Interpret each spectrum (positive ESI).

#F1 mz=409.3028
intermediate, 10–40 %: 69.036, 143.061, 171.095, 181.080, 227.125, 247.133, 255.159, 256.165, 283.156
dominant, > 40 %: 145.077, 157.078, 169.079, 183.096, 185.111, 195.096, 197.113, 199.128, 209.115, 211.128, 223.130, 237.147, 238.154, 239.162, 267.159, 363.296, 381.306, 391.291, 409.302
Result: Mass differences fit H2O to 391.291, CO to 381.306, CH2O2 to 363.296. Eluted at 5.9 min.

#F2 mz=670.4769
minor, ≤ 10 %: 146.091, 184.052, 300.223, 321.155, 328.220, 335.245, 440.308 [C18H42N5O7+], 472.333 [C19H46N5O8+], 490.285 [C21H40N5O8+], 548.330, 627.462, 655.456
intermediate, 10–40 %: 100.082, 228.142, 285.204, 313.237, 341.234 [C20H29N4O+], 458.317 [C18H44N5O8+], 476.268, 562.342, 589.356, 603.373, 626.456, 654.451
dominant, > 40 %: 299.221 [C17H31O4+], 327.217, 625.453 [C33H61N4O7+ (CH3NO lost)], 653.449 [C34H61N4O8+ (NH3 lost)]
Result: C34H64N5O8+; most likely C34H60N4O8 as [M+NH4]+. No structure assigned. Estimated probability 0.82. Eluted at 5.9 min.

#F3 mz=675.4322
minor, ≤ 10 %: 184.053 [C12H8O2+•], 222.093, 236.109, 249.133, 277.139 [C11H21N2O6+], 321.156, 322.162, 335.186, 363.215, 377.192, 449.256 [C25H37O7+], 476.270, 477.272, 490.287 [C24H41N3NaO6+], 491.289, 517.384, 548.328 [C27H47N3NaO7+], 562.345 [C28H49N3NaO7+], 563.348, 589.356 [C29H50N4NaO7+ (C5H10O lost)], 590.358, 603.373, 604.377, 605.365, 627.460, 647.435 [C33H60N4NaO7+ (CO lost)]
intermediate, 10–40 %: 673.430
dominant, > 40 %: 675.432
Result: C34H60N4NaO8+; most likely C34H60N4O8 as [M+Na]+. No structure assigned. Class: Peptidomimetics. This scan alone may not settle the call. Estimated probability 0.84. Eluted at 6.0 min.
Structure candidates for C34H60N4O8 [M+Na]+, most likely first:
  0.05 CC(C)CC1NC(=O)C(C(C)C)NC(=O)C(C(C)C)OC(=O)C(CC(C)C)N(C)C(=O)C(C(C)C)NC(=O)C(CC(C)C)OC1=O
  0.04 Sporidesmolide II, CCC(C)C1N=C(O)C(C(C)C)OC(=O)C(CC(C)C)N(C)C(=O)C(C(C)C)N=C(O)C(C(C)C)OC(=O)C(CC(C)C)N=C1O
  0.03 CC(C)CC1C(=O)OC(C(C)C)C(=O)NC(C(C)C)C(=O)N(C)C(CC(C)C)C(=O)OC(C(C)C)C(=O)NC(C(C)C)C(=O)N1C (in silico)
  0.88 not listed

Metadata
Organism: Clitocybe sclerotoidea
MS platform: impact HD
This injection: material: mushroom fruiting body tissue; setting: wild collected, mushroom festival, rural; extract: methanol
Study: Mount Pisgah Mushrooms 2019 Samples
Keywords: Mushrooms, Mount Pisgah
MassIVE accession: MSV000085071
